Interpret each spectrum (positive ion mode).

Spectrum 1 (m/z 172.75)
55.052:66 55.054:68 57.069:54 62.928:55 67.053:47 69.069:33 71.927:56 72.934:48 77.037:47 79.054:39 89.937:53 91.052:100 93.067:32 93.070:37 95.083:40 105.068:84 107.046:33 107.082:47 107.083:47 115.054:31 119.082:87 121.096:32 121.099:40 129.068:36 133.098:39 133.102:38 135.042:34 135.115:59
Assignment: No formula scored well. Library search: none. Retention time: 26.0 min.

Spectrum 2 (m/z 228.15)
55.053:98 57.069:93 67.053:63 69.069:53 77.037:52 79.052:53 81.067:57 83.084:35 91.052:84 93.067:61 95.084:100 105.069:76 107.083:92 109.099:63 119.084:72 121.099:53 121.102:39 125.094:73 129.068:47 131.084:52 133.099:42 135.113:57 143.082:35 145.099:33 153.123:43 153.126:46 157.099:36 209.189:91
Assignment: No formula scored well. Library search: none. Retention time: 26.0 min.

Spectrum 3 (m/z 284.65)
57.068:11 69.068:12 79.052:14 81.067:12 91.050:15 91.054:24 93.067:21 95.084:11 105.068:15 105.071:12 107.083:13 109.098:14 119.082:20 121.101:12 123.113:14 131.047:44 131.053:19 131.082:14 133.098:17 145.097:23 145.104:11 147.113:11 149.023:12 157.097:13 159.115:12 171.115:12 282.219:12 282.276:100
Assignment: No formula scored well. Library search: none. Retention time: 26.0 min.

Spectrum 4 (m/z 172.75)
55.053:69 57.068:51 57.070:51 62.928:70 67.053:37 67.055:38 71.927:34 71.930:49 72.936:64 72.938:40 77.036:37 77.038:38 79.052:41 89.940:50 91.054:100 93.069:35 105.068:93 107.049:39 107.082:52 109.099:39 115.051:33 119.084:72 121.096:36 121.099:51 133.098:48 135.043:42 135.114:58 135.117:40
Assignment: No formula scored well. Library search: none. Retention time: 26.0 min.

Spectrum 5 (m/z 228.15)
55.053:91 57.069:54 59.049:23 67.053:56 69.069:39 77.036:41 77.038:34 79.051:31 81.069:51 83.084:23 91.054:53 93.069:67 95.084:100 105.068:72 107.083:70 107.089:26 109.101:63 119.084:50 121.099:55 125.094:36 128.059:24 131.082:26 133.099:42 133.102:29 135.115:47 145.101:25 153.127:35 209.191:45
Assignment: By mass alone: 77.038 C6H5+. No formula scored well. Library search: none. Retention time: 26.0 min.

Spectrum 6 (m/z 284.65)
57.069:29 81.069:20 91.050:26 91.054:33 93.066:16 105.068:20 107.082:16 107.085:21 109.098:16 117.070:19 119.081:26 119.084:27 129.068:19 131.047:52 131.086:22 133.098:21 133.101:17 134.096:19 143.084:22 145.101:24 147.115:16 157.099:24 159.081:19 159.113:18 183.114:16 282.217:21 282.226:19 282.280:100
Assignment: No formula scored well. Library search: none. Retention time: 26.0 min.

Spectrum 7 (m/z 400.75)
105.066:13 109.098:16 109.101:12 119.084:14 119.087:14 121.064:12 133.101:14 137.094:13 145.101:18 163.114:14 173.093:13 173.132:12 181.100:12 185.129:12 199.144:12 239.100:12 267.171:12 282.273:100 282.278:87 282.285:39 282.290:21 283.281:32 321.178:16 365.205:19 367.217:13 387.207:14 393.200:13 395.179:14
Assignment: By mass alone: 105.066 C3H9N2O2+. No formula scored well. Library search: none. Retention time: 26.0 min.

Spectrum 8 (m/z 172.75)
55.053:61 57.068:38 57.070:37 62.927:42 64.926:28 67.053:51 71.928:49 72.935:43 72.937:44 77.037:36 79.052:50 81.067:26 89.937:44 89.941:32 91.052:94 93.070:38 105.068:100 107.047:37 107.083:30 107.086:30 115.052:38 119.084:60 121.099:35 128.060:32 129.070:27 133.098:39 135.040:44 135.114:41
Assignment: No formula scored well. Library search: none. Retention time: 26.0 min.

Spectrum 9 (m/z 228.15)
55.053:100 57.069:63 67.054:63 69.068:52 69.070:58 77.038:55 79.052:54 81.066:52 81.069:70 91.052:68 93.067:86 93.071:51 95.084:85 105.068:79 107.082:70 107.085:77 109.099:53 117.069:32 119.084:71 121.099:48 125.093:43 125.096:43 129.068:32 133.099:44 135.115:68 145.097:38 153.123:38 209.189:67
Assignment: By mass alone: 107.082 C3H11N2O2+, 77.038 C6H5+, 69.070 C5H9+. No formula scored well. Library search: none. Retention time: 26.0 min.

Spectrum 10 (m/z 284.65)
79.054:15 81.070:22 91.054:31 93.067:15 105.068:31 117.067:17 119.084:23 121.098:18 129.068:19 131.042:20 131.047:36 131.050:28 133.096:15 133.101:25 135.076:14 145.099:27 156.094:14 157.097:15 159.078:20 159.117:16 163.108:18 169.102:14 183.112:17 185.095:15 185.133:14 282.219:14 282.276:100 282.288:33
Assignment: By mass alone: 81.070 C6H9+. No formula scored well. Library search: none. Retention time: 26.0 min.

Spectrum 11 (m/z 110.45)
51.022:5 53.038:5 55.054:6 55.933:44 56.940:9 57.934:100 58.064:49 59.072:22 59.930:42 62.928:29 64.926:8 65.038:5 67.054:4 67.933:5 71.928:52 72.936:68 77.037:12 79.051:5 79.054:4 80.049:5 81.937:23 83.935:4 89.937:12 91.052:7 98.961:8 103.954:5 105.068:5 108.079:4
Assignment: No formula scored well. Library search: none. Retention time: 26.0 min.

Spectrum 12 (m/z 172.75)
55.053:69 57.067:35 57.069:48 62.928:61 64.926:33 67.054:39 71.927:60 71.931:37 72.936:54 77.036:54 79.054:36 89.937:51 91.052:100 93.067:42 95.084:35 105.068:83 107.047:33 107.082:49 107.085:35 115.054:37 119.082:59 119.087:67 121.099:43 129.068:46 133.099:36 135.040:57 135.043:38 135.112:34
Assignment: No formula scored well. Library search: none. Retention time: 26.0 min.

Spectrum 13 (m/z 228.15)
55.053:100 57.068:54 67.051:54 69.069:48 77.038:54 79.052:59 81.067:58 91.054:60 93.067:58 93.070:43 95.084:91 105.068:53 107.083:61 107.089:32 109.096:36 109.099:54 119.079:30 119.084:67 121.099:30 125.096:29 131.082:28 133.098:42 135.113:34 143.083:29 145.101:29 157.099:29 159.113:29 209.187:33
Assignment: By mass alone: 93.070 C7H9+, 77.038 C6H5+. No formula scored well. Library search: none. Retention time: 26.0 min.

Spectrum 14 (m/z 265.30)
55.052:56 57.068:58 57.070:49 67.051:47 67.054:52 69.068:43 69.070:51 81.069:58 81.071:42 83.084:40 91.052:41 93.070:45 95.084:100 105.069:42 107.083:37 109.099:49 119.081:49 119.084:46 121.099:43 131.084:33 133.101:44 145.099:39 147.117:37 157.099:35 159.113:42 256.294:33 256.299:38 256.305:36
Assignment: By mass alone: 57.070 C4H9+. No formula scored well. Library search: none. Retention time: 26.0 min.

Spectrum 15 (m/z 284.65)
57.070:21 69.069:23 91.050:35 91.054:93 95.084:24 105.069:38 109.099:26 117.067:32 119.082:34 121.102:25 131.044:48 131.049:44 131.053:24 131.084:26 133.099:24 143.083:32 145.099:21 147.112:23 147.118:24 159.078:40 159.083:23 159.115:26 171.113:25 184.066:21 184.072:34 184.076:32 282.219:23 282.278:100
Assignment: By mass alone: 57.070 C4H9+. No formula scored well. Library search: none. Retention time: 26.1 min.

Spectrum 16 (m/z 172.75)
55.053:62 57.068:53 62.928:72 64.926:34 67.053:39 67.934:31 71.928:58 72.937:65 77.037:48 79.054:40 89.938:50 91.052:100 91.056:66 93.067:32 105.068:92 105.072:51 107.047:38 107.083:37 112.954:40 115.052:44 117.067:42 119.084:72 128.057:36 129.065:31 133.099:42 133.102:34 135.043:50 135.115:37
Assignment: No formula scored well. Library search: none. Retention time: 26.1 min.

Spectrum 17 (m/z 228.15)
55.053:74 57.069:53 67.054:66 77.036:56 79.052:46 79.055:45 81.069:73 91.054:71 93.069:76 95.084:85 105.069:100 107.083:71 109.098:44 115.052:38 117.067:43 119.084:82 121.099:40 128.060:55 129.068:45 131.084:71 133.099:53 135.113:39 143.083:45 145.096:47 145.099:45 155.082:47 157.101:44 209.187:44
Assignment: No formula scored well. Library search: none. Retention time: 26.1 min.

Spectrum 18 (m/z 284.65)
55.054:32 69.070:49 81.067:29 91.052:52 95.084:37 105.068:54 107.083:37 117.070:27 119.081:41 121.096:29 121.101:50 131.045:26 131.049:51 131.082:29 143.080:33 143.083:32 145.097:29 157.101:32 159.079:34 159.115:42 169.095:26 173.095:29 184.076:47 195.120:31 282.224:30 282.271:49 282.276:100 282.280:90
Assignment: By mass alone: 69.070 C5H9+, 55.054 C4H7+. No formula scored well. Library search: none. Retention time: 26.1 min.

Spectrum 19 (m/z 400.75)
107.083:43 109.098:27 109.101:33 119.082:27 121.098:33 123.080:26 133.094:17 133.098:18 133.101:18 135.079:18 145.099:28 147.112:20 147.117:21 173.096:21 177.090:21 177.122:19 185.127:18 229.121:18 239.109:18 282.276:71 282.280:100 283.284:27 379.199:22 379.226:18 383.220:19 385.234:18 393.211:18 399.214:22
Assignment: By mass alone: 147.117 C11H15+, 121.098 C4H13N2O2+. No formula scored well. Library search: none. Retention time: 26.1 min.

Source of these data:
Species named by the depositors: Water
Method: in-house method, reversed-phase LC-HRMS
Material: drinking water passive sampler extract
Accession: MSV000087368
